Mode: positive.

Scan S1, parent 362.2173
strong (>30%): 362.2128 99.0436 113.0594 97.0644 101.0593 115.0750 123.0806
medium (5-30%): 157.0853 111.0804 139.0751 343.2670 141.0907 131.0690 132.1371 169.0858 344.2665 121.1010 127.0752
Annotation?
Ion C17H32NO7+, likely [M+NH4]+ of C17H28O7; structure open. Estimated probability 0.77. RT = 9.5 min.
Peaks: 362.2128 C17H32NO7+ precursor; 169.0858 C9H13O3+; 157.0853 C8H13O3+; 141.0907 C8H13O2+; 139.0751 C8H11O2+; 131.0690 C6H11O3+; 127.0752 C7H11O2+; 123.0806 C8H11O+; 121.1010 C9H13+; 115.0750 C6H11O2+; 113.0594 C6H9O2+; 111.0804 C7H11O+; 101.0593 C5H9O2+; 99.0436 C5H7O2+; 97.0644 C6H9O+

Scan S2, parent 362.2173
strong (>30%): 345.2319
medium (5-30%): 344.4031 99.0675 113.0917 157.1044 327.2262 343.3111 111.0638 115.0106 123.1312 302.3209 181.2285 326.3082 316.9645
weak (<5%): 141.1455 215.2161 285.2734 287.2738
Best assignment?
Ion formula C17H32NO7+; adduct and structure open. A better scan would help confirm this. RT = 9.5 min

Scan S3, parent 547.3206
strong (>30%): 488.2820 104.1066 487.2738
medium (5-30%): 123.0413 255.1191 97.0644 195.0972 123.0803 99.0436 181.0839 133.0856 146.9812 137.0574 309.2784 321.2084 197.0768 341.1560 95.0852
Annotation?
Small ions: 133.0856 C6H13O3+, 123.0803 C8H11O+, 104.1066 C5H14NO+, 99.0436 C5H7O2+, 97.0644 C6H9O+, 95.0852 C7H11+. Possible markers: 104.1066 (choline). RT = 9.5 min

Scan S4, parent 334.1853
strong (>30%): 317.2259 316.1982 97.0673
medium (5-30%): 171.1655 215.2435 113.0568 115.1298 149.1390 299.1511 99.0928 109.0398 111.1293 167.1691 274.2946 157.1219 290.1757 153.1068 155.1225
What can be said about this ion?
Small ions: 157.1219 C9H17O2+, 149.1390 C5H17N4O+, 109.0398 C5H5N2O+. RT = 9.6 min

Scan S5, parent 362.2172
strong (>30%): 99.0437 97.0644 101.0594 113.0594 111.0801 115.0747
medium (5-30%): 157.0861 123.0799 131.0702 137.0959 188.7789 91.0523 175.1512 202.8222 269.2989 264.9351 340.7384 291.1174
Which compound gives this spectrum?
Ion C17H32NO7+, likely [M+NH4]+ of C17H28O7; structure open. Estimated probability 0.78. RT = 9.6 min.
Peaks: 157.0861 C8H13O3+; 137.0959 C9H13O+; 131.0702 C6H11O3+; 123.0799 C8H11O+; 115.0747 C6H11O2+; 113.0594 C6H9O2+; 111.0801 C7H11O+; 101.0594 C5H9O2+; 99.0437 C5H7O2+; 97.0644 C6H9O+

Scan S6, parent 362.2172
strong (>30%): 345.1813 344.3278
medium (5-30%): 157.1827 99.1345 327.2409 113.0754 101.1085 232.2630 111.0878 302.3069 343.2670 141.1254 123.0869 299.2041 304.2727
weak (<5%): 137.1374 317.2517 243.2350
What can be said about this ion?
Ion formula C17H32NO7+; adduct and structure open. A better scan would help confirm this. RT = 9.6 min

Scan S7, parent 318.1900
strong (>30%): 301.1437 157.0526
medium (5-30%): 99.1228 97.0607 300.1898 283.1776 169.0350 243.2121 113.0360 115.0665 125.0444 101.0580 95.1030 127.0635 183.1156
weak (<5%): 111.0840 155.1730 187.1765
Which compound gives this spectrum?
Ion formula C15H28NO6+; adduct and structure open. A better scan would help confirm this. Some main peaks are unassigned, so the spectrum may be mixed. RT = 9.6 min

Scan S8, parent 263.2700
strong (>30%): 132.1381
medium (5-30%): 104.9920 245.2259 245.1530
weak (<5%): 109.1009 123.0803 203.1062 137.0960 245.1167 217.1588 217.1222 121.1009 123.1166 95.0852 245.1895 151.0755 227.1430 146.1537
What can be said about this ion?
Best ion formula, uncertain: C14H35N2O2+. Estimated probability 0.74. RT = 9.7 min.
Peaks: 132.1381 C7H18NO+

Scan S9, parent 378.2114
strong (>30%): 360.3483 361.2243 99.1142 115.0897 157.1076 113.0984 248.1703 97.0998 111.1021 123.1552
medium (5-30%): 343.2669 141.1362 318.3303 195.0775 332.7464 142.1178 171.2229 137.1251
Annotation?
Best ion formula, uncertain: C17H32NO8+. A better scan would help confirm this. Some main peaks are unassigned, so the spectrum may be mixed. RT = 9.8 min

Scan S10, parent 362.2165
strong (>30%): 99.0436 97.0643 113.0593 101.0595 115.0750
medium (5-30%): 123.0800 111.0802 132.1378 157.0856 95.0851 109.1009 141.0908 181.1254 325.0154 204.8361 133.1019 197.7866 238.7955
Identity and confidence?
Ion C17H32NO7+, likely [M+NH4]+ of C17H28O7; structure open. Estimated probability 0.79. RT = 9.8 min.
Peaks: 157.0856 C8H13O3+; 141.0908 C8H13O2+; 133.1019 C10H13+; 123.0800 C8H11O+; 115.0750 C6H11O2+; 113.0593 C6H9O2+; 111.0802 C7H11O+; 109.1009 C8H13+; 101.0595 C5H9O2+; 99.0436 C5H7O2+; 97.0643 C6H9O+; 95.0851 C7H11+

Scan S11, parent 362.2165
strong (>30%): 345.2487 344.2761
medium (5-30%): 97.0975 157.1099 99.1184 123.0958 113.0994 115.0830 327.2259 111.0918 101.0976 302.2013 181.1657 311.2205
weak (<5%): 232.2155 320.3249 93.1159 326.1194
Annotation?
Ion formula C17H32NO7+; adduct and structure open. A better scan would help confirm this. Some main peaks are unassigned, so the spectrum may be mixed. RT = 9.8 min

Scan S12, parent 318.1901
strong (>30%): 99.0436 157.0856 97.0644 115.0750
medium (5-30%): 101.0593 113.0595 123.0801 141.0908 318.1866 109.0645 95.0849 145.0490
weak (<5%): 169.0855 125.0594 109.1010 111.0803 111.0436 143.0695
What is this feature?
Ion C15H28NO6+, likely [M+NH4]+ of C15H24O6; structure open. Estimated probability 0.87. RT = 9.8 min.
Chance of each structure for C15H24O6 [M+NH4]+: CC=COC1C(C2COC(C)(C)O2)OC2OC(C)(C)OC21 (11%); none of these (89%)
Peaks: 169.0855 C9H13O3+; 157.0856 C8H13O3+; 145.0490 C6H9O4+; 141.0908 C8H13O2+; 125.0594 C7H9O2+; 123.0801 C8H11O+; 115.0750 C6H11O2+; 113.0595 C6H9O2+; 111.0803 C7H11O+; 109.1010 C8H13+; 109.0645 C7H9O+; 101.0593 C5H9O2+; 99.0436 C5H7O2+; 97.0644 C6H9O+; 95.0849 C7H11+

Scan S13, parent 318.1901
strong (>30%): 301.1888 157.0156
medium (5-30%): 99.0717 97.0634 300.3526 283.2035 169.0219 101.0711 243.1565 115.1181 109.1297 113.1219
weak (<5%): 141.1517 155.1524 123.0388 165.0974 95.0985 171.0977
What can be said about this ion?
Ion formula C15H28NO6+; adduct and structure open. A better scan would help confirm this. RT = 9.8 min

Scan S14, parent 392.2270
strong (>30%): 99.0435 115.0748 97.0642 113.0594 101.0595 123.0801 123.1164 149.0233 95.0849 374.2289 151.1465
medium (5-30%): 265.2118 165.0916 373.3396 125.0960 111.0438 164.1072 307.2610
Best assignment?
Tentative formulas, best first: C18H34NO8+ 0.61. The first would be C18H30O8 as [M+NH4]+. If C18H34NO8+: main product ions: 165.0916 C10H13O2+, 164.1072 C10H14NO+, 149.0233 C8H5O3+, 125.0960 C8H13O+, 123.1164 C9H15+, 123.0801 C8H11O+, 115.0748 C6H11O2+, 113.0594 C6H9O2+, 111.0438 C6H7O2+, 101.0595 C5H9O2+, 99.0435 C5H7O2+, 97.0642 C6H9O+, 95.0849 C7H11+. RT = 9.8 min

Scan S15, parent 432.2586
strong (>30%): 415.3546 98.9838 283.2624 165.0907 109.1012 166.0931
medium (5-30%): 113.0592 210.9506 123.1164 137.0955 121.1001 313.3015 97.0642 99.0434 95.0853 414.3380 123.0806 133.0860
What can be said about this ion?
Small ions: 133.0860 C6H13O3+, 123.1164 C9H15+, 123.0806 C8H11O+, 113.0592 C6H9O2+, 109.1012 C8H13+, 95.0853 C7H11+. Possible markers: 133.0860 (polyethylene glycol unit). RT = 9.9 min

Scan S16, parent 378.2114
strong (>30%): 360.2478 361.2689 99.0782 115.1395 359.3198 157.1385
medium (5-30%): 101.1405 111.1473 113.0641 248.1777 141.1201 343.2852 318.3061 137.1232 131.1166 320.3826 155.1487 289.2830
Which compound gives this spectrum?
Best ion formula, uncertain: C17H32NO8+. A better scan would help confirm this. Some main peaks are unassigned, so the spectrum may be mixed. RT = 9.9 min

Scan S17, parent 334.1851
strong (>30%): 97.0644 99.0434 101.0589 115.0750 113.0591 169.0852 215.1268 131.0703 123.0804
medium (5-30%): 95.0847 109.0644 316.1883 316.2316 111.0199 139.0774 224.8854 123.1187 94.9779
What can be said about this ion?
Best ion formula, uncertain: C15H28NO7+. The call may need more than this one scan. Estimated probability 0.79. RT = 9.9 min.
Peaks: 215.1268 C11H19O4+; 169.0852 C9H13O3+; 131.0703 C6H11O3+; 123.0804 C8H11O+; 115.0750 C6H11O2+; 113.0591 C6H9O2+; 109.0644 C7H9O+; 101.0589 C5H9O2+; 99.0434 C5H7O2+; 97.0644 C6H9O+; 95.0847 C7H11+

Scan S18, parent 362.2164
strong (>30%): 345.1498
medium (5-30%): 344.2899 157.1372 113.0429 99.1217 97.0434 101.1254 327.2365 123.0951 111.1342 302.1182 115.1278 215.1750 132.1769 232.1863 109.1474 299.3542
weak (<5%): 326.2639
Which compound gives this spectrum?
Ion formula C17H32NO7+; adduct and structure open. A better scan would help confirm this. RT = 9.9 min

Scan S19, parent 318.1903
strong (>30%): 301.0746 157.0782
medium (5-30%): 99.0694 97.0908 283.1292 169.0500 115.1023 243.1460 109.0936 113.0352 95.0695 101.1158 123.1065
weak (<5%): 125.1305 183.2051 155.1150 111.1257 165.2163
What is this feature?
Ion formula C15H28NO6+; adduct and structure open. A better scan would help confirm this. Some main peaks are unassigned, so the spectrum may be mixed. RT = 9.9 min

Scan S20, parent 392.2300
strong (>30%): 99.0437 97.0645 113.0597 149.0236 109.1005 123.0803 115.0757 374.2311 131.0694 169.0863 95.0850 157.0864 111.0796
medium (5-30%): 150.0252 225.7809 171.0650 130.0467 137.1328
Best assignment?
Small ions: 171.0650 C8H11O4+, 169.0863 C9H13O3+, 137.1328 C10H17+, 123.0803 C8H11O+, 115.0757 C6H11O2+, 113.0597 C6H9O2+, 109.1005 C8H13+, 99.0437 C5H7O2+, 97.0645 C6H9O+, 95.0850 C7H11+. RT = 10.0 min

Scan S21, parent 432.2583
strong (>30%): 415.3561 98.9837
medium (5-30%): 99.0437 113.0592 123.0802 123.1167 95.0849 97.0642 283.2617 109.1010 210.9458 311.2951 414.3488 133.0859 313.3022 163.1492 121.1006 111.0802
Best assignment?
Small ions: 133.0859 C6H13O3+, 123.1167 C9H15+, 123.0802 C8H11O+, 121.1006 C9H13+, 113.0592 C6H9O2+, 111.0802 C7H11O+, 109.1010 C8H13+, 99.0437 C5H7O2+, 95.0849 C7H11+. Possible markers: 133.0859 (polyethylene glycol unit). RT = 10.0 min

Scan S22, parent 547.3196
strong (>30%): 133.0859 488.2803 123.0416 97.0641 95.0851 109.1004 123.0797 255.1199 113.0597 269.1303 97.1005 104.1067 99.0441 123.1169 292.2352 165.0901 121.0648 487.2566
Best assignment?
Small ions: 133.0859 C6H13O3+, 123.1169 C9H15+, 121.0648 C8H9O+, 113.0597 C6H9O2+, 109.1004 C8H13+, 104.1067 C5H14NO+, 99.0441 C5H7O2+, 97.1005 C7H13+, 95.0851 C7H11+. Possible markers: 133.0859 (polyethylene glycol unit), 104.1067 (choline). RT = 10.0 min

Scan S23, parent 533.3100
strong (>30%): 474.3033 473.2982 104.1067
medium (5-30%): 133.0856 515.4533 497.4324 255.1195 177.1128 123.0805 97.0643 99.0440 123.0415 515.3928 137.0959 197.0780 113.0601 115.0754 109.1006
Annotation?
Small ions: 137.0959 C9H13O+, 133.0856 C6H13O3+, 123.0805 C8H11O+, 115.0754 C6H11O2+, 113.0601 C6H9O2+, 109.1006 C8H13+, 104.1067 C5H14NO+, 99.0440 C5H7O2+. Possible markers: 133.0856 (polyethylene glycol unit), 104.1067 (choline). RT = 10.0 min

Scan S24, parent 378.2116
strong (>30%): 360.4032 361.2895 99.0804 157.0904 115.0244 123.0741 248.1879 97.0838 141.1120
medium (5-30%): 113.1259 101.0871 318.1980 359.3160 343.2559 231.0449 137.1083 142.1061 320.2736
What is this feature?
Best ion formula, uncertain: C17H32NO8+. A better scan would help confirm this. RT = 10.1 min

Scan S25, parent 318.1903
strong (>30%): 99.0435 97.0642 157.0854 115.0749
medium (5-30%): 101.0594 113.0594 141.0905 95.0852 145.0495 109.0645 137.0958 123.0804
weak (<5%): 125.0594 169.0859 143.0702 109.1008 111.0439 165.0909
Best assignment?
Ion C15H28NO6+, likely [M+NH4]+ of C15H24O6; structure open. Estimated probability 0.87. RT = 10.1 min.
Chance of each structure for C15H24O6 [M+NH4]+: CC=COC1C(C2COC(C)(C)O2)OC2OC(C)(C)OC21 (11%); none of these (89%)
Peaks: 169.0859 C9H13O3+; 157.0854 C8H13O3+; 145.0495 C6H9O4+; 143.0702 C7H11O3+; 141.0905 C8H13O2+; 137.0958 C9H13O+; 125.0594 C7H9O2+; 123.0804 C8H11O+; 115.0749 C6H11O2+; 113.0594 C6H9O2+; 111.0439 C6H7O2+; 109.1008 C8H13+; 109.0645 C7H9O+; 101.0594 C5H9O2+; 99.0435 C5H7O2+; 97.0642 C6H9O+; 95.0852 C7H11+

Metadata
Source: Homo sapiens
Instrument: LTQ Velos ETD
Sample: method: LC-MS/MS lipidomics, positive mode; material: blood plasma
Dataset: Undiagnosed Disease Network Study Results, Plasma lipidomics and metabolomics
